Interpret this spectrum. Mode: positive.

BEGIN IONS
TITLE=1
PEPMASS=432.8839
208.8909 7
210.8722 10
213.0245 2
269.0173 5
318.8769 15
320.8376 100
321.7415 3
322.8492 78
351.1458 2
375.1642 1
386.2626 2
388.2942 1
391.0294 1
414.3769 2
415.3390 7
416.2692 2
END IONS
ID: Likely inorganic or metal-containing ion. A better scan would help confirm this. It comes off at 5332 s.

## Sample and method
Sample origin: Mus musculus
Mass spectrometer: LTQ Orbitrap Velos
Sample metadata: extract: MPLEx chloroform/methanol, lipid phase; strain: C57BL/6J; time: 1 days; treatment: wild-type West Nile virus; method: LC-MS/MS lipidomics, positive mode, C18 150 mm; material: brain cortex
Project: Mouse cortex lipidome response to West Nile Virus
